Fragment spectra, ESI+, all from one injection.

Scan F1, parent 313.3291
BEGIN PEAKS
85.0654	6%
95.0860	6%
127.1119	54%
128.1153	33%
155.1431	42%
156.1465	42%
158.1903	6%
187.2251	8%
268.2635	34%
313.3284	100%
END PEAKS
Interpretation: Composition C20H42NO+; not identified further. The selected precursor is its M+1 isotope peak. tR 9.7 min.

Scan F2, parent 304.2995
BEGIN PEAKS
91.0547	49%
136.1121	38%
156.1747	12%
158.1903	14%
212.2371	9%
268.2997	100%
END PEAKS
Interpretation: Composition C21H38N+; not identified further. tR 9.7 min.
Assigned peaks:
  91.0547 C7H7+
  136.1121 C9H14N+
  156.1747 C10H22N+
  158.1903 C10H24N+
  212.2371 C14H30N+

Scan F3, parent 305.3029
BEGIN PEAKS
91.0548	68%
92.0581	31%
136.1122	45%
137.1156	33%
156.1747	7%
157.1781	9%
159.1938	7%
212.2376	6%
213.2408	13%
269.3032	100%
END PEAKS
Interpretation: Composition C21H38N+; not identified further. The selected precursor is its M+1 isotope peak. tR 9.8 min.

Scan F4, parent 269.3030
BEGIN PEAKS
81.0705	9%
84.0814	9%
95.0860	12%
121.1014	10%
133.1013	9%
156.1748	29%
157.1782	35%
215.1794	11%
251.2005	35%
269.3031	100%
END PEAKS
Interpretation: Composition C18H38N+; not identified further. The selected precursor is its M+1 isotope peak. tR 9.8 min.

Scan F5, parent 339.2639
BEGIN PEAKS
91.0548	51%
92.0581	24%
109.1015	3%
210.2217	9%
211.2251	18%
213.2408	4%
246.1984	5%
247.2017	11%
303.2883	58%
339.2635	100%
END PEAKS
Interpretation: Composition C21H37ClN+; not identified further. The selected precursor is its M+1 isotope peak. tR 9.8 min.

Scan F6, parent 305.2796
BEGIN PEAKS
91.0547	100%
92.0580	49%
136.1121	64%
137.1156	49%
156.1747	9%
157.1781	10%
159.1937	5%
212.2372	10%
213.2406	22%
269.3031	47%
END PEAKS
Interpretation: Neutral losses: HCl to 269.3031. Small ions: 156.1747 C10H22N+, 91.0547 C7H7+. Commonly read as 91.0547 (benzyl or tropylium), though other structures fit. Formula candidates: C16H37N2O3+ (score 0.27, explains 57%). tR 9.8 min.

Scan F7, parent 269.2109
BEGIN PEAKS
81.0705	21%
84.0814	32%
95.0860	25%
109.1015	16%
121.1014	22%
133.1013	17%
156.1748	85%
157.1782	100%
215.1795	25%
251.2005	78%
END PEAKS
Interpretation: Neutral losses: H2O to 251.2005, 3 H2O to 215.1795. Small ions: 121.1014 C9H13+, 109.1015 C8H13+, 95.0860 C7H11+, 81.0705 C6H9+. tR 9.9 min.

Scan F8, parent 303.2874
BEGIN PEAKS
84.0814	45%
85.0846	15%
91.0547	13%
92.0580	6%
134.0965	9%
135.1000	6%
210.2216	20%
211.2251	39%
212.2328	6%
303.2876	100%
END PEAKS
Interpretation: Best ion formula, uncertain: C21H36N+. The selected precursor is its M+1 isotope peak. tR 9.9 min.

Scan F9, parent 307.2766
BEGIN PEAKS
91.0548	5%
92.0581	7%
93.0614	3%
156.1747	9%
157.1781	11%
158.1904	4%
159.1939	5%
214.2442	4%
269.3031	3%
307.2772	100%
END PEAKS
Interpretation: Small ions: 158.1904 C10H24N+, 91.0548 C7H7+. Commonly read as 91.0548 (benzyl or tropylium), though other structures fit. tR 9.9 min.

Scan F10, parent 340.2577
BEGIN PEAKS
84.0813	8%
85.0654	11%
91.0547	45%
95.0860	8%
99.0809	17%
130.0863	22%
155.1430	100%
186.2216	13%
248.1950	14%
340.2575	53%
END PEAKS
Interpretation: Best ion formula, uncertain: C21H37ClN+. The selected precursor is its M+2 isotope peak. tR 9.9 min.

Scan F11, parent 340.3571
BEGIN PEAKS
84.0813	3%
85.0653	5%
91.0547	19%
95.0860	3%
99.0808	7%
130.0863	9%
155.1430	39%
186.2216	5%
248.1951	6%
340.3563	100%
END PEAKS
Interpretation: Formula candidates: C22H46NO+ (score 0.85, explains 80%). The first would be C22H45NO as [M+H]+. If C22H46NO+: main product ions: 186.2216 C12H28N+, 155.1430 C10H19O+, 99.0808 C6H11O+, 95.0860 C7H11+, 85.0653 C5H9O+, 84.0813 C5H10N+. tR 10.0 min.

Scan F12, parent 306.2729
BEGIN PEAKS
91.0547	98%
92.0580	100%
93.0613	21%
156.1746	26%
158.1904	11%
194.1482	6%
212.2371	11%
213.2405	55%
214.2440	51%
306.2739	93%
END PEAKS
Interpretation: Small ions: 91.0547 C7H7+. Commonly read as 91.0547 (benzyl or tropylium), though other structures fit. tR 10.0 min.

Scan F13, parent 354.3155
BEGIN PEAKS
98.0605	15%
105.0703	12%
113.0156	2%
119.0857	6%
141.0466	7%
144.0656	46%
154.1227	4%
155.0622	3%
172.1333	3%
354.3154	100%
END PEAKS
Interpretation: Small ions: 154.1227 C9H16NO+, 144.0656 C6H10NO3+, 119.0857 C9H11+, 105.0703 C8H9+, 98.0605 C5H8NO+. tR 10.2 min.

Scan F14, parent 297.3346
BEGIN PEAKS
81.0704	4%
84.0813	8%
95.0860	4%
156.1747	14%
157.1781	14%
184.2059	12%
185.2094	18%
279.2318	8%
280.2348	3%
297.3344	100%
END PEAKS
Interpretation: Composition C20H42N+; not identified further. The selected precursor is its M+1 isotope peak. tR 10.3 min.

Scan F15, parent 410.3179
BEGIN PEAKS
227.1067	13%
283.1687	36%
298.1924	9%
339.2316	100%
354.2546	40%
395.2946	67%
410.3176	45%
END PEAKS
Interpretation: Formula candidates: C26H40N3O+ (score 0.11, explains 72%). tR 11.8 min.

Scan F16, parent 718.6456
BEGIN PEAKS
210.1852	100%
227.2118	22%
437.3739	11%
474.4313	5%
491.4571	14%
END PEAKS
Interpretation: Best ion formula, uncertain: C44H84N3O4+. This ion alone may not settle the call. tR 12.2 min.
Assigned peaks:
  210.1852 C13H24NO+
  227.2118 C13H27N2O+
  437.3739 C26H49N2O3+
  474.4313 C31H56NO2+
  491.4571 C31H59N2O2+

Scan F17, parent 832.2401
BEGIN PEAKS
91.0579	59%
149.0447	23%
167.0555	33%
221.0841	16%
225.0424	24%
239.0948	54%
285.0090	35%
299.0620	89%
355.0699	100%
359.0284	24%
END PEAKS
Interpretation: Likely siloxane background ion. tR 12.3 min.

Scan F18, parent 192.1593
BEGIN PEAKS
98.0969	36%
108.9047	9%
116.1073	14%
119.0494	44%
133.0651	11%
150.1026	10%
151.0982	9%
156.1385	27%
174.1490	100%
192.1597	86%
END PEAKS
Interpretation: Best ion formula, uncertain: C9H22NO3+. The call may need more than this one scan. tR 13.1 min.
Structure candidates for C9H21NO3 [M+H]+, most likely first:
  0.45 Triisopropanolamine, CC(O)CN(CC(C)O)CC(C)O
  0.55 none of these
Assigned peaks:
  98.0969 C6H12N+
  116.1073 C6H14NO+
  156.1385 C9H18NO+
  174.1490 C9H20NO2+
  192.1597 precursor

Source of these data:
Source given for the study: environmental samples
Acquired on: Q Exactive
Study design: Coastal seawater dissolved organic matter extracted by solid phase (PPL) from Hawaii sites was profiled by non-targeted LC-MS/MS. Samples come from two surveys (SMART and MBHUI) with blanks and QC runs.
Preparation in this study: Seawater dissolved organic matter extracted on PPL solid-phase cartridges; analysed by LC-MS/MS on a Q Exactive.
Run details: extract: PPL solid phase extraction; material: seawater dissolved organic matter (PPL extract); setting: coastal survey (MBHUI)
Study: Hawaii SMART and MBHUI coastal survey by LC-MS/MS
Tags: DOM, Hawaii, Non-targeted LC-MS/MS
